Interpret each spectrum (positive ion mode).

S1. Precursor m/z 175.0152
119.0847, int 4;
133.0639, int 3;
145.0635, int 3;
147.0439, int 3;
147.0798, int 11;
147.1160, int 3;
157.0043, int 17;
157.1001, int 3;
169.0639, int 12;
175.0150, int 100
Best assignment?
Losses from the precursor: H2O to 157.0043. It comes off at 147 s.

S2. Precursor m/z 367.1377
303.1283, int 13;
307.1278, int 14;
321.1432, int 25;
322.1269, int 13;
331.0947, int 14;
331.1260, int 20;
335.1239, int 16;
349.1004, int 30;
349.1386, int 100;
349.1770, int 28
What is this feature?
Ion formula probably C18H23O8+. This spectrum alone may not be enough to confirm it. It comes off at 175 s.

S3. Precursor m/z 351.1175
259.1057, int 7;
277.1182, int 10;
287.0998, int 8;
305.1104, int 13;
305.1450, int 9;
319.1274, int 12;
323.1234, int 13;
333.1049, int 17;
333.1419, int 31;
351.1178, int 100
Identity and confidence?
Likely metal adduct ion. (p = 0.53). It comes off at 195 s.

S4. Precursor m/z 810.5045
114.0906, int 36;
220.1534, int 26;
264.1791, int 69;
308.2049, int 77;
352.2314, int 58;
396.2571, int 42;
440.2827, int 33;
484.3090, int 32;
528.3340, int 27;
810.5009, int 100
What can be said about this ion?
Low-mass fragments fit 114.0906 C6H12NO+. It comes off at 239 s.

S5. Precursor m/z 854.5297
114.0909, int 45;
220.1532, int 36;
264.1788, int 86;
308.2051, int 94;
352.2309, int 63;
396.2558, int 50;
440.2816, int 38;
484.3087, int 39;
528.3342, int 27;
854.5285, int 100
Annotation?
Low-mass fragments fit 114.0909 C6H12NO+. It comes off at 246 s.

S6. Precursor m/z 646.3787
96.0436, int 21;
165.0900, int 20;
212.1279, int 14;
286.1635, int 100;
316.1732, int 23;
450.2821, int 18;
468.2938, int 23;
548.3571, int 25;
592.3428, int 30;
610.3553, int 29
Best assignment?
Ion formula probably C32H56NO12+. (p = 0.81). It comes off at 270 s.
Assigned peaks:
m/z 96.0436 C5H6NO+
m/z 165.0900 C10H13O2+
m/z 286.1635 C14H24NO5+
m/z 316.1732 C15H26NO6+
m/z 450.2821 C25H40NO6+
m/z 468.2938 C25H42NO7+
m/z 592.3428 C32H50NO9+
m/z 610.3553 C32H52NO10+

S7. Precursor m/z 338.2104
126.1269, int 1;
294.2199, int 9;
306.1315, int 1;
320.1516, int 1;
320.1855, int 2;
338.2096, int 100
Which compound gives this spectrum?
C22H28NO2+; most likely C22H27NO2 as [M+H]+. No structure assigned. (p = 0.72). It comes off at 357 s.
Assigned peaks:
m/z 126.1269 C8H16N+
m/z 294.2199 C21H28N+
m/z 338.2096 C22H28NO2+ precursor

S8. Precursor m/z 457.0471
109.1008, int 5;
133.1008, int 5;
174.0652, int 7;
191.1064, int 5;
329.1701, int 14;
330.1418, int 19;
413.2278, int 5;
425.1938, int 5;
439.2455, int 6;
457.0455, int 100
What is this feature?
Low-mass fragments fit 133.1008 C10H13+, 109.1008 C8H13+. It comes off at 492 s.

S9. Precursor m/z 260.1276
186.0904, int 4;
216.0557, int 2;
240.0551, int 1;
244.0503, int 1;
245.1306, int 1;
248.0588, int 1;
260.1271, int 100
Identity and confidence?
Ion formula probably C15H18NO3+. It comes off at 549 s.

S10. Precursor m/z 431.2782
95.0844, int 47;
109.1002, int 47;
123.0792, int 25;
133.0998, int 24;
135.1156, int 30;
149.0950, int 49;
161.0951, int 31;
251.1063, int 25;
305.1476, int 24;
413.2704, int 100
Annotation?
Ion formula probably C26H39O5+. (p = 0.81). It comes off at 603 s.
Assigned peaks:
m/z 95.0844 C7H11+
m/z 109.1002 C8H13+
m/z 123.0792 C8H11O+
m/z 133.0998 C10H13+
m/z 135.1156 C10H15+
m/z 149.0950 C10H13O+
m/z 161.0951 C11H13O+

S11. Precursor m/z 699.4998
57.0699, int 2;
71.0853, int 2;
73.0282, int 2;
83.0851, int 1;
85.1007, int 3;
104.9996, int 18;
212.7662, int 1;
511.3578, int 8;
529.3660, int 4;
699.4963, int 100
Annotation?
Low-mass fragments fit 85.1007 C6H13+, 83.0851 C6H11+, 73.0282 C3H5O2+, 71.0853 C5H11+, 57.0699 C4H9+. It comes off at 712 s.

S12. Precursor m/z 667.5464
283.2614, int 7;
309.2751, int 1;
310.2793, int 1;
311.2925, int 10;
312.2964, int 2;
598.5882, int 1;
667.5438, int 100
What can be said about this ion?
Tentative formulas, best first: C38H76NaO7+ (70% of fragment height). It comes off at 764 s.

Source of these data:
Source given for the study: environmental samples
Mass spectrometer: LTQ Orbitrap Elite
Run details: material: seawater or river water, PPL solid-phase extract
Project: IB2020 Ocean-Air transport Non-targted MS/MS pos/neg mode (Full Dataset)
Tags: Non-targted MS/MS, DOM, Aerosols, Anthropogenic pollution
